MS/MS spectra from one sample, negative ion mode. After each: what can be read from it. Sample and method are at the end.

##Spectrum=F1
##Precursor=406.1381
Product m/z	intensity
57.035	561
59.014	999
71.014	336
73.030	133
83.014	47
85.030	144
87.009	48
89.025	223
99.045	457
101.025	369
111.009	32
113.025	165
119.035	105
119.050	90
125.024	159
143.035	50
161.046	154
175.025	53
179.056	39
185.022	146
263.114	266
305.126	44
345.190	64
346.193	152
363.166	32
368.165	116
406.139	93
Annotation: Small ions: 99.045 C5H7O2-, 59.014 C2H3O2-, 57.035 C3H5O-. Ranked ion formulas (unconfirmed): C13H28NO11S- (score 0.11, explains 85%); C15H25N3O8P- (score 0.08, explains 89%). CE 27.5.

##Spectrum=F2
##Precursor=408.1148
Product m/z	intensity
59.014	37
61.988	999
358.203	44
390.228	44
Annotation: Ranked ion formulas (unconfirmed): C15H22NO12- (score 0.88, explains 78%). CE 27.5.

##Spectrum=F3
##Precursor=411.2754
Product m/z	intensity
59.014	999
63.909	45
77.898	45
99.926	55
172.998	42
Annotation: Likely formula C23H40O6 ([M-H]-, ion C23H39O6-). CE 27.5.

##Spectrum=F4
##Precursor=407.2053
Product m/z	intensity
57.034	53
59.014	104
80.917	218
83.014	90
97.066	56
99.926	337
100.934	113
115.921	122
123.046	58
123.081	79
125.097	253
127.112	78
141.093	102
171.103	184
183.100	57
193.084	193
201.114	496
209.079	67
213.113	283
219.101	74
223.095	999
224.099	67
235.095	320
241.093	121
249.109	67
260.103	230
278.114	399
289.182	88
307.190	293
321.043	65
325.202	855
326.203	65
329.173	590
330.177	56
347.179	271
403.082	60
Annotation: Small ions: 141.093 C8H13O2-, 125.097 C8H13O-, 59.014 C2H3O2-. CE 27.5.

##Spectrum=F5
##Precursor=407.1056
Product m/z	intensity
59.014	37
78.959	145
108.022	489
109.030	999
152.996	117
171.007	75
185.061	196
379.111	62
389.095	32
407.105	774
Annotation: Small ions: 109.030 C6H5O2-. Ranked ion formulas (unconfirmed): C24H20ClO4- (score 0.10, explains 87%). CE 27.5.

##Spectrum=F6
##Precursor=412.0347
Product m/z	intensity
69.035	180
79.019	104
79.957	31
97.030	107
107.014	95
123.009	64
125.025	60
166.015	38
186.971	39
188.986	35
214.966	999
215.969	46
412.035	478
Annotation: Small ions: 97.030 C5H5O2-, 79.019 C5H3O-, 69.035 C4H5O-. CE 27.5.

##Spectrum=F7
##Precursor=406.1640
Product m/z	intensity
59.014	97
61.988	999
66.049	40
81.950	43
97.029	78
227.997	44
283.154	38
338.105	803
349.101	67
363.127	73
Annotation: Small ions: 97.029 C5H5O2-, 59.014 C2H3O2-. CE 27.5.

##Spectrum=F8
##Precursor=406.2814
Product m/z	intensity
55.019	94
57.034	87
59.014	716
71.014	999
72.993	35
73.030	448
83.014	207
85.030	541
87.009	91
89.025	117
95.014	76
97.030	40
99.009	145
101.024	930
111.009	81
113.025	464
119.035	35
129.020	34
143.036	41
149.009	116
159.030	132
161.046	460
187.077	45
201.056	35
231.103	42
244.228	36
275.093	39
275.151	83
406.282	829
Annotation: Ranked ion formulas (unconfirmed): C20H40NO7- (score 0.84, explains 98%). Under C20H40NO7-: assigned ions: 101.024 C4H5O3-, 85.030 C4H5O2-, 71.014 C3H3O2-, 59.014 C2H3O2-. CE 27.5.

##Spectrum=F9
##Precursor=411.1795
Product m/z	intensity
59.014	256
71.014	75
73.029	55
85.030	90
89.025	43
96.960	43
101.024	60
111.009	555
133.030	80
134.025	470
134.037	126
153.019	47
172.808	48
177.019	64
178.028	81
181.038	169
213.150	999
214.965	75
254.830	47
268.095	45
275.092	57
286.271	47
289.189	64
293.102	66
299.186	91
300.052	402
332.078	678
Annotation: Small ions: 111.009 C5H3O3-, 85.030 C4H5O2-, 59.014 C2H3O2-. CE 27.5.

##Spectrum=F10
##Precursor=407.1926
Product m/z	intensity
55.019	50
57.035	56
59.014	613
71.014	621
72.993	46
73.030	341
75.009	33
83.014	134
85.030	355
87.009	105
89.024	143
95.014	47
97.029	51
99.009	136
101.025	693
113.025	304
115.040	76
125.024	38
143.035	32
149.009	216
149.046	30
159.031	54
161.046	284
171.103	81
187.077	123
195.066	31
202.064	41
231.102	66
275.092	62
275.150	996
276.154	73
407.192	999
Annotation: Mass differences fit C5H8O4 to 275.150. Peaks explained: 275.150 C13H23O6-, 101.025 C4H5O3-, 71.014 C3H3O2-, 59.014 C2H3O2-. [M-H]- of C18H32O10; a weak lead is OCC1(O)COC(OCC2OC(OCC3CCCCC3)C(O)C(O)C2O)C1O or something close to it. CE 27.5.
Candidates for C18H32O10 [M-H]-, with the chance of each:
- 32% OCC1(O)COC(OCC2OC(OCC3CCCCC3)C(O)C(O)C2O)C1O
- 68% other

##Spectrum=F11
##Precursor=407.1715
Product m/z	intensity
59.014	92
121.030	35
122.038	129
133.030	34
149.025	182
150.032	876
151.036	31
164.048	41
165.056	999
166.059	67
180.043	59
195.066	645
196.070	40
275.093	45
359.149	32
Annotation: Assigned ions: 195.066 C10H11O4-, 165.056 C9H9O3-, 149.025 C8H5O3-, 59.014 C2H3O2-. Tentatively COc1cc(C(O)C(CO)Oc2c(OC)cc(CCCO)cc2OC)ccc1O (C21H28O8, [M-H]-). CE 27.5.
Candidates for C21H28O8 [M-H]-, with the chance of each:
- 52% COc1cc(C(O)C(CO)Oc2c(OC)cc(CCCO)cc2OC)ccc1O
- 3% COc1ccc(C(O)C(CO)Oc2c(OC)cc(C(C)O)cc2OC)cc1OC
- 45% other

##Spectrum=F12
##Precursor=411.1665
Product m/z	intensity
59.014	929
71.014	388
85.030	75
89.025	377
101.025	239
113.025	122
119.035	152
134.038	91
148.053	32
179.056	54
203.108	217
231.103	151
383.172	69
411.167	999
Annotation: Mass differences fit C6H12O6 to 231.103. Assigned ions: 71.014 C3H3O2-, 59.014 C2H3O2-. Likely formula C20H28O9 ([M-H]-, ion C20H27O9-). CE 27.5.

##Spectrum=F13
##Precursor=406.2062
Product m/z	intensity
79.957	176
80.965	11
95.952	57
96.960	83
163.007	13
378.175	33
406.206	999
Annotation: Mass differences fit C2H4 to 378.175. Ranked ion formulas (unconfirmed): C22H32NO4S- (score 0.47, explains 100%). CE 27.5.

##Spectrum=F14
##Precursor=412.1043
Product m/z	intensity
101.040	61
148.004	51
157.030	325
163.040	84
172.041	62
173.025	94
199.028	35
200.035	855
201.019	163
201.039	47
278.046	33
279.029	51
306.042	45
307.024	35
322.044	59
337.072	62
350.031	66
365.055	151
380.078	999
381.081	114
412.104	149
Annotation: Mass differences fit CH4O to 380.078. Fragment formulas: 380.078 C20H14NO7-, 200.035 C11H6NO3-, 172.041 C10H6NO2-, 163.040 C9H7O3-. Ion formula probably C21H18NO8-. CE 27.5.

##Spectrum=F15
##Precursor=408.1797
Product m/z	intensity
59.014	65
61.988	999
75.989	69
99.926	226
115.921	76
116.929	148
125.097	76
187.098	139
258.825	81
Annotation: Small ions: 59.014 C2H3O2-. Ranked ion formulas (unconfirmed): C17H31NO8P- (score 0.22, explains 53%). CE 27.5.

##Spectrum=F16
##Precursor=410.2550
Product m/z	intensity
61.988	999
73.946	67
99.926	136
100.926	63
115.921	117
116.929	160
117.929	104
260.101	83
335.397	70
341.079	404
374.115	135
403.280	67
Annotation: Ion formula probably C22H36NO6-. Some main peaks are unassigned, so the spectrum may be mixed. CE 27.5.

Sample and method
Study organism: Aconitum carmichaelii
Acquired on: Q Exactive
Title: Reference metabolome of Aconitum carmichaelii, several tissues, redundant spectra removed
